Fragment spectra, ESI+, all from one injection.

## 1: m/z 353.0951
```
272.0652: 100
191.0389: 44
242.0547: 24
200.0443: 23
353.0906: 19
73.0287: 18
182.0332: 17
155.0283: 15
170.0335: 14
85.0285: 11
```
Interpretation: Low-mass fragments fit 85.0285 C4H5O2+, 73.0287 C3H5O2+. It comes off at 15 s.

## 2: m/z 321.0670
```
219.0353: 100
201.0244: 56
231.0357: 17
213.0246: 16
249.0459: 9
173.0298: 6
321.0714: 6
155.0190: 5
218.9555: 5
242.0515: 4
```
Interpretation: Formula candidates: C9H13N4O9+ (score 0.09, explains 77%). It comes off at 22 s.

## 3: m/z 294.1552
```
276.1446: 100 C12H22NO6+
173.0122: 73
191.0230: 68
230.1385: 66 C11H20NO4+
258.1338: 62 C12H20NO5+
234.1124: 54
86.0966: 30 C5H12N+
132.1021: 25 C6H14NO2+
270.9870: 25
84.0809: 20 C5H10N+
```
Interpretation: Likely formula C12H23NO7 ([M+H]+, ion C12H24NO7+). It comes off at 26 s.

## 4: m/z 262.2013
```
104.1070: 100 C5H14NO+
262.2017: 45 precursor
216.1230: 27
141.0902: 11 C8H13O2+
97.0647: 7 C6H9O+
85.0285: 6 C4H5O2+
95.0604: 5
98.0963: 4 C6H12N+
87.0439: 4 C4H7O2+
185.0816: 4
```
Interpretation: Best ion formula, uncertain: C13H28NO4+. It comes off at 30 s.

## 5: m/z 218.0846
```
218.0847: 100 precursor
95.0857: 56 C7H11+
123.0805: 42 C8H11O+
129.0732: 28 C7H13S+
87.0262: 18 C4H7S+
194.9439: 18
145.0843: 17
141.0911: 17 C8H13O2+
115.0575: 17 C6H11S+
81.0701: 16 C6H9+
```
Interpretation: Likely formula C9H15NO3S ([M+H]+, ion C9H16NO3S+). It comes off at 82 s.

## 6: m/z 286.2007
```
104.1070: 100 C5H14NO+
286.2015: 84 precursor
268.1605: 27
244.9746: 20
203.0175: 7
72.9275: 6
50.9530: 5
```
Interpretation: Best ion formula, uncertain: C15H28NO4+. It comes off at 90 s.

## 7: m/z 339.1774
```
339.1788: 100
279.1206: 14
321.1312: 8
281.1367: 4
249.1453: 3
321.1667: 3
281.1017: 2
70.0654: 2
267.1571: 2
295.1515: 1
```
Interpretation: Losses from the precursor: H2O to 321.1667. Low-mass fragments fit 70.0654 C4H8N+. It comes off at 134 s.

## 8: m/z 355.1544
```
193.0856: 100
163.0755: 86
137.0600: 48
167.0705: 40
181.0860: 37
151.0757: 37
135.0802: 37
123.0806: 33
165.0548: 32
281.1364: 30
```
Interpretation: Formula candidates: C21H23O5+ (score 0.89, explains 91%). Assuming C21H23O5+: assigned ions: 193.0856 C11H13O3+, 181.0860 C10H13O3+, 167.0705 C9H11O3+, 165.0548 C9H9O3+, 163.0755 C10H11O2+, 151.0757 C9H11O2+, 137.0600 C8H9O2+, 135.0802 C9H11O+, 123.0806 C8H11O+. It comes off at 173 s.

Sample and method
Sample origin: Homo sapiens
Acquired on: Q Exactive
Clinical group: Staphylococcus aureus device infection
Method: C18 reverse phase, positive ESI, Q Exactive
Time: day 6
Treatment: bacteriophage therapy with antibiotics
Extract: ethanol-water (1:1)
Material: skin swab
Dataset: Bacteriophage
Tags: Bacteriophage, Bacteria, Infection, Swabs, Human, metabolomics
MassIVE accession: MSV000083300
